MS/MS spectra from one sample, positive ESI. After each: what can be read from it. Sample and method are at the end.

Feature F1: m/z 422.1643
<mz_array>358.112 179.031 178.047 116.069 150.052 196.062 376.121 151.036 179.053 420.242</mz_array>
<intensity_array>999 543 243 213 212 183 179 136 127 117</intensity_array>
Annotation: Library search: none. No confident formula. Precursor loses C2H6O to 376.121. Fragments with one fitting formula: 116.069 C5H10NO2+. Retention 135 s.

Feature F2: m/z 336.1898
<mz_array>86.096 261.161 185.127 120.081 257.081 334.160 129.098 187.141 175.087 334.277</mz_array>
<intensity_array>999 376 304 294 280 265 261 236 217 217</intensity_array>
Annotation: Best ion formula, uncertain: C17H26N3O4+. A better scan would help confirm this. Retention 135 s.

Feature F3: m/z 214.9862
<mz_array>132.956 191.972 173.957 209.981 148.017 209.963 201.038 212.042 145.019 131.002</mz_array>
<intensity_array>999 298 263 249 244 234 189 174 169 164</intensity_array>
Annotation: Likely inorganic or metal-containing ion. A better scan would help confirm this. Retention 136 s.

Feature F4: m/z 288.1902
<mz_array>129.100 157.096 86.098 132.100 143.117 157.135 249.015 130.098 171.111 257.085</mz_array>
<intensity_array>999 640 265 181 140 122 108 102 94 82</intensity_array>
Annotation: Likely formula C13H25N3O4 ([M+H]+, ion C13H26N3O4+). A better scan would help confirm this. Retention 137 s.
Fragment ions: 171.111: C8H15N2O2+; 157.096: C7H13N2O2+; 143.117: C7H15N2O+; 132.100: C6H14NO2+; 129.100: C6H13N2O+
Structure candidates for C13H25N3O4 [M+H]+, most likely first: 0.10 Gly-Val-Leu, CC(C)CC(NC(=O)C(NC(=O)CN)C(C)C)C(=O)O; 0.05 Val-Gly-Ile, CCC(C)C(NC(=O)CNC(=O)C(N)C(C)C)C(=O)O; 0.03 Gly-Val-Ile, CCC(C)C(NC(=O)C(NC(=O)CN)C(C)C)C(=O)O; 0.82 not listed

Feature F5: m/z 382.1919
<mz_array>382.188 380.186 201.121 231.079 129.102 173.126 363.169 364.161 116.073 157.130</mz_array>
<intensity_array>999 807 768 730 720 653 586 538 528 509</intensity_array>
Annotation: Best ion formula, uncertain: C16H29N3NaO6+. Another ion of the same compound would help confirm this. Retention 137 s.

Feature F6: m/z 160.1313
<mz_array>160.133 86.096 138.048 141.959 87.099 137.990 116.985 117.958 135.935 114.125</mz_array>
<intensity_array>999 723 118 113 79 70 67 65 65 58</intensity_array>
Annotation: Composition C8H18NO2+; not identified further. A better scan would help confirm this. Retention 137 s.
Fragment ions: 160.133: precursor; 86.096: C5H12N+ loss of C3H6O2

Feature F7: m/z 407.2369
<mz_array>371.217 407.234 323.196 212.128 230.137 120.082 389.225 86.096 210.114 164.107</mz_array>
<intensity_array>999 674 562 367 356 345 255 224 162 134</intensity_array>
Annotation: Best ion formula, uncertain: C18H35N2O8+. Retention 138 s.
Fragment ions: 407.234: precursor; 389.225: C18H33N2O7+ loss of H2O; 371.217: C18H31N2O6+ loss of 2 H2O; 323.196: C17H27N2O4+ loss of CH8O4; 230.137: C11H20NO4+; 212.128: C11H18NO3+; 86.096: C5H12N+

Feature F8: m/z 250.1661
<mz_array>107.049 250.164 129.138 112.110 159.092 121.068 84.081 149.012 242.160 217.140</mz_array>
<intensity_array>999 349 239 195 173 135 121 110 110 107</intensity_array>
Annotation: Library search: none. No confident formula. Fragments with one fitting formula: 129.138 C7H17N2+, 112.110 C7H14N+, 84.081 C5H10N+. Retention 140 s.

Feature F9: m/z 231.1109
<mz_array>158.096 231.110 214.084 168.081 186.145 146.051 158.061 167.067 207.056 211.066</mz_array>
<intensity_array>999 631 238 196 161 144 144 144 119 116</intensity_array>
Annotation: Composition C13H15N2O2+; not identified further. A better scan would help confirm this. Retention 140 s.

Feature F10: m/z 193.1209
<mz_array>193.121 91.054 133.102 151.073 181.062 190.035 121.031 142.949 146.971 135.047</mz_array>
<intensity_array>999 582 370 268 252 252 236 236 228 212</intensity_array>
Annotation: Best ion formula, uncertain: C12H17O2+. Retention 141 s.

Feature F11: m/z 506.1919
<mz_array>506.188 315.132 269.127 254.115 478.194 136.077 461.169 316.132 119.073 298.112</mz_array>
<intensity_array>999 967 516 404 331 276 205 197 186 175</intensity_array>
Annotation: Likely formula C27H27N3O7 ([M+H]+, ion C27H28N3O7+). Likely class: Carboxylic acids and derivatives. A better scan would help confirm this. Retention 144 s.
Fragment ions: 506.188: precursor; 478.194: C26H28N3O6+ loss of CO; 461.169: C26H25N2O6+ loss of CH3NO; 316.132: C21H18NO2+; 315.132: C17H19N2O4+; 269.127: C16H17N2O2+; 254.115: C16H16NO2+
Structure candidates for C27H27N3O7 [M+H]+, most likely first: 0.12 NC1Cc2ccc(O)c(c2)Oc2ccc(cc2)CC(C(=O)O)NC(=O)C(Cc2ccc(O)cc2)NC1=O (in silico); 0.88 not listed

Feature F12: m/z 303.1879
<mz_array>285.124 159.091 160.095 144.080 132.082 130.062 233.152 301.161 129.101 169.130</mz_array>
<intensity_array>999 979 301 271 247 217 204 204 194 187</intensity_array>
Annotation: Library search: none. No confident formula. Fragments with one fitting formula: 144.080 C10H10N+. Retention 146 s.

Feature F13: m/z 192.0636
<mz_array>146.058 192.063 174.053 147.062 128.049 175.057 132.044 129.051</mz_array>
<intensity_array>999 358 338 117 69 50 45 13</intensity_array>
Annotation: Likely (2-oxo-2,3-dihydro-1H-indol-3-yl)acetic acid, O=C(O)CC1C(O)=Nc2ccccc21 (C10H9NO3, [M+H]+). Likely class: Indoles and derivatives. Retention 146 s.
Fragment ions: 192.063: precursor; 174.053: C10H8NO2+ loss of H2O; 146.058: C9H8NO+ loss of CH2O2; 132.044: C8H6NO+ (*C1C(O)=Nc2ccccc21); 128.049: C9H6N+ loss of CH2O2 + H2O
Structure candidates for C10H9NO3 [M+H]+, most likely first: 0.78 (2-oxo-2,3-dihydro-1H-indol-3-yl)acetic acid, O=C(O)CC1C(O)=Nc2ccccc21; 0.03 4-hydroxy-1,2-dihydroquinoline-2-carboxylic acid, O=C(O)C1C=C(O)c2ccccc2N1; 0.19 not listed

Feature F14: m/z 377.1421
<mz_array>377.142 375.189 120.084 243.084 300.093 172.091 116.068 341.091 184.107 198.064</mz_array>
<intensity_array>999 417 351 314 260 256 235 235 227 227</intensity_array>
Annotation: Composition C17H21N4O6+; not identified further. A better scan would help confirm this. Retention 147 s.

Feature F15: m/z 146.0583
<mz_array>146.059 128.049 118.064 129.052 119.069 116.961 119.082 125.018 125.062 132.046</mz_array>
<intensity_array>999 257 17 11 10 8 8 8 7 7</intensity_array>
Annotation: Best ion formula, uncertain: C9H8NO+. A better scan would help confirm this. Retention 147 s.
Fragment ions: 146.059: precursor; 128.049: C9H6N+ loss of H2O; 118.064: C8H8N+ loss of CO

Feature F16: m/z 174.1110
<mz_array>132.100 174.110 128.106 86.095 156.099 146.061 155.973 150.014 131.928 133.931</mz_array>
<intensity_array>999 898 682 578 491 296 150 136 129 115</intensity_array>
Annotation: Likely formula C8H15NO3 ([M+H]+, ion C8H16NO3+). Likely class: Carboxylic acids and derivatives. A better scan would help confirm this. Retention 150 s.
Fragment ions: 174.110: precursor; 156.099: C8H14NO2+ loss of H2O; 132.100: C6H14NO2+ loss of C2H2O; 128.106: C7H14NO+ loss of CH2O2; 86.095: C5H12N+ loss of C3H4O3
Structure candidates for C8H15NO3 [M+H]+, most likely first: 0.46 N-acetyl-l-leucine, CC(=O)NC(CC(C)C)C(=O)O; 0.09 N-Acetyl-allo-isoleucine, CCC(C)C(NC(C)=O)C(=O)O; 0.03 N-acetyl-d-norleucine, CCCCC(NC(C)=O)C(=O)O; 0.42 not listed

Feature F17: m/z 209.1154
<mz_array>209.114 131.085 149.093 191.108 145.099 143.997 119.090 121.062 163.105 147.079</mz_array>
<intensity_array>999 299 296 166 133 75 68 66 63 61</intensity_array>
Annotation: Best ion formula, uncertain: C12H17O3+. Retention 153 s.

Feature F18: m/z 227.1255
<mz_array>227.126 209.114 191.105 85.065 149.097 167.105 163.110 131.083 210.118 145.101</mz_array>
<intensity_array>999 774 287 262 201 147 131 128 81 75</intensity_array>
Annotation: [M+H]+ of C12H18O4; probably 12-hydroxyjasmonic acid, O=C(O)CC1CCC(=O)C1CC=CCCO or a near isomer. Retention 154 s.
Fragment ions: 227.126: precursor; 209.114: C12H17O3+ loss of H2O; 191.105: C12H15O2+ loss of 2 H2O; 167.105: C10H15O2+ loss of C2H4O2; 163.110: C11H15O+ loss of CH2O2 + H2O; 145.101: C11H13+ loss of CH6O4; 85.065: C5H9O+
Structure candidates for C12H18O4 [M+H]+, most likely first: 0.46 12-hydroxyjasmonic acid, O=C(O)CC1CCC(=O)C1CC=CCCO; 0.03 4'-hydroxyjasmonic acid, CC(O)C=CCC1C(=O)CCC1CC(=O)O; 0.51 not listed

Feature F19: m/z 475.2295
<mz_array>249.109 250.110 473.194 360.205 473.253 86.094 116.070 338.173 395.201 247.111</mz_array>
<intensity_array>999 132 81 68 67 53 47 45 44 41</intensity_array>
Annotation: Tentatively 12-hydroxyjasmonic acid, O=C(O)CC1CCC(=O)C1CC=CCCO or a related isomer (C12H18O4, [2M+Na]+). Another ion of the same compound would help confirm this. Retention 154 s.
Fragment ions: 247.111: C18H15O+

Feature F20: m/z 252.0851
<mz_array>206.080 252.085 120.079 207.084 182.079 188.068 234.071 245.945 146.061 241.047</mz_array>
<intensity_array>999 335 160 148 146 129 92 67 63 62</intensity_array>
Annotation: Best ion formula, uncertain: C12H14NO5+. Retention 156 s.
Fragment ions: 252.085: precursor; 206.080: C11H12NO3+ loss of CH2O2; 188.068: C11H10NO2+ loss of CH2O2 + H2O; 182.079: C9H12NO3+ loss of C3H2O2; 120.079: C8H10N+

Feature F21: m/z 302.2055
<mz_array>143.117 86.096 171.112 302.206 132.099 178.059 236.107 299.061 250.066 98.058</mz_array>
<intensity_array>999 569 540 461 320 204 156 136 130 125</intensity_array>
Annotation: Likely formula C14H27N3O4 ([M+H]+, ion C14H28N3O4+). A better scan would help confirm this. Retention 157 s.
Fragment ions: 302.206: precursor; 171.112: C8H15N2O2+; 143.117: C7H15N2O+; 132.099: C6H14NO2+; 98.058: C5H8NO+; 86.096: C5H12N+
Structure candidates for C14H27N3O4 [M+H]+, most likely first: 0.06 Gly-Leu-Ile, CCC(C)C(NC(=O)C(CC(C)C)NC(=O)CN)C(=O)O; 0.05 Gly-Leu-Leu, CC(C)CC(NC(=O)C(CC(C)C)NC(=O)CN)C(=O)O; 0.04 CC(C)CC(N)C(=O)NCC(=O)NC(CC(C)C)C(=O)O; 0.04 Gly-Ile-Leu, CCC(C)C(NC(=O)CN)C(=O)NC(CC(C)C)C(=O)O; 0.04 Gly-Ile-Ile, CCC(C)C(NC(=O)C(NC(=O)CN)C(C)CC)C(=O)O; 0.77 not listed

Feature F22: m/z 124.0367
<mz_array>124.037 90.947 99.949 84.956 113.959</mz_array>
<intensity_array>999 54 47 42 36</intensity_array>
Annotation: Likely inorganic or metal-containing ion. A better scan would help confirm this. Retention 157 s.

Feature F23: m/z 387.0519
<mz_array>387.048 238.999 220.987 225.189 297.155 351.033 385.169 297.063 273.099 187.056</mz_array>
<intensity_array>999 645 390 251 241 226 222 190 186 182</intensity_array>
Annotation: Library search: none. No confident formula. Retention 161 s.

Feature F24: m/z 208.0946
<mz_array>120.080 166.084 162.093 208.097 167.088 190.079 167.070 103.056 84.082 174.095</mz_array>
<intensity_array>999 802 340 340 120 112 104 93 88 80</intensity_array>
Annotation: Tentatively N-acetylphenylalanine, CC(=O)NC(Cc1ccccc1)C(=O)O (C11H13NO3, [M+H]+). Likely class: Carboxylic acids and derivatives. A better scan would help confirm this. Retention 164 s.
Fragment ions: 208.097: precursor; 167.070: C9H11O3+ loss of C2H3N; 166.084: C9H12NO2+ loss of C2H2O; 120.080: C8H10N+ loss of C3H4O3
Structure candidates for C11H13NO3 [M+H]+, most likely first: 0.57 N-acetylphenylalanine, CC(=O)NC(Cc1ccccc1)C(=O)O; 0.43 not listed

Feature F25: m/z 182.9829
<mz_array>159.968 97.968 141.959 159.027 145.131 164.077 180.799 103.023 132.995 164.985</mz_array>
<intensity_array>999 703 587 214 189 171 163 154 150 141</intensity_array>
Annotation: Likely inorganic or metal-containing ion. A better scan would help confirm this. Retention 164 s.

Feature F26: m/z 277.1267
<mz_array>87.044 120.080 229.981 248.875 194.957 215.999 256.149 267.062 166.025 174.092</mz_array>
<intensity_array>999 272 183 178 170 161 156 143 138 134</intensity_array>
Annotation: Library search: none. No confident formula. Fragments with one fitting formula: 87.044 C4H7O2+. Retention 166 s.

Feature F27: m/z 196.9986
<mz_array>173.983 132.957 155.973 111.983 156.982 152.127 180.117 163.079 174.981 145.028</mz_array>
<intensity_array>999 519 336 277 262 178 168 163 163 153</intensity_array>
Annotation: Likely inorganic or metal-containing ion. A better scan would help confirm this. Retention 169 s.

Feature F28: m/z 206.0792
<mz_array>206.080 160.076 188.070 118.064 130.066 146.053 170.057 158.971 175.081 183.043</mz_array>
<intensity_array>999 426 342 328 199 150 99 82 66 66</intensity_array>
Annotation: Best ion formula, uncertain: C11H12NO3+. Retention 169 s.
Fragment ions: 206.080: precursor; 188.070: C11H10NO2+ loss of H2O; 160.076: C10H10NO+ loss of CH2O2; 118.064: C8H8N+ loss of C3H4O3
Structure candidates for C11H11NO3 [M+H]+, most likely first: 0.35 Indolelactic acid, O=C(O)C(O)Cc1c[nH]c2ccccc12; 0.65 not listed

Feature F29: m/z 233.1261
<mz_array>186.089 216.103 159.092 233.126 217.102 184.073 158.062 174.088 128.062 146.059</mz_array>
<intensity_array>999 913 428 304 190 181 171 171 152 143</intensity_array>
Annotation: Best ion formula, uncertain: C13H17N2O2+. Retention 172 s.

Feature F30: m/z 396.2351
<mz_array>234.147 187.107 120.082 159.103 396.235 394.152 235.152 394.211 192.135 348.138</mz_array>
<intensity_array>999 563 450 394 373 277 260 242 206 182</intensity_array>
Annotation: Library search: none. No confident formula. Retention 173 s.

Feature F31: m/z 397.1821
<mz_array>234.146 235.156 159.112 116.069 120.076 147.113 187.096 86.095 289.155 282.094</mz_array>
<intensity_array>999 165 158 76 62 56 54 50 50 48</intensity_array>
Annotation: Best ion formula, uncertain: C19H29N2O5S+. A better scan would help confirm this. Retention 174 s.
Fragment ions: 282.094: C17H16NOS+; 234.146: C14H20NO2+; 187.096: C9H15O4+; 159.112: C7H15N2O2+; 147.113: C6H15N2O2+; 116.069: C5H10NO2+; 86.095: C5H12N+

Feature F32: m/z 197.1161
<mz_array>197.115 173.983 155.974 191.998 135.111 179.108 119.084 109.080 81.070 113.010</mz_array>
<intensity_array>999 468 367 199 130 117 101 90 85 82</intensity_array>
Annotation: Best ion formula, uncertain: C11H17O3+. Retention 178 s.

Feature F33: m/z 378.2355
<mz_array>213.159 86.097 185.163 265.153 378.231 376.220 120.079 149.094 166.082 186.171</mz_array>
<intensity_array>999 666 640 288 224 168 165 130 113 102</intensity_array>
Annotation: Best ion formula, uncertain: C20H32N3O4+. A better scan would help confirm this. Retention 180 s.
Fragment ions: 378.231: precursor; 265.153: C14H21N2O3+; 213.159: C11H21N2O2+; 185.163: C10H21N2O+; 166.082: C4H12N3O4+; 149.094: C10H13O+; 120.079: C8H10N+; 86.097: C5H12N+
Structure candidates for C20H31N3O4 [M+H]+, most likely first: 0.04 Ile-Val-Phe, CCC(C)C(N)C(=O)NC(C(=O)NC(Cc1ccccc1)C(=O)O)C(C)C; 0.04 Val-Ile-Phe, CCC(C)C(NC(=O)C(N)C(C)C)C(=O)NC(Cc1ccccc1)C(=O)O; 0.04 Leu-Val-Phe, CC(C)CC(N)C(=O)NC(C(=O)NC(Cc1ccccc1)C(=O)O)C(C)C; 0.88 not listed

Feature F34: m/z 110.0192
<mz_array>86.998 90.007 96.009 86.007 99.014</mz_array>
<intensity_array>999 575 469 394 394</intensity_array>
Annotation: Likely magnesium adduct ion: MgC2H7O2Na+. A better scan would help confirm this. Retention 181 s.

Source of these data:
Species: Mus musculus
Instrument: maXis
Study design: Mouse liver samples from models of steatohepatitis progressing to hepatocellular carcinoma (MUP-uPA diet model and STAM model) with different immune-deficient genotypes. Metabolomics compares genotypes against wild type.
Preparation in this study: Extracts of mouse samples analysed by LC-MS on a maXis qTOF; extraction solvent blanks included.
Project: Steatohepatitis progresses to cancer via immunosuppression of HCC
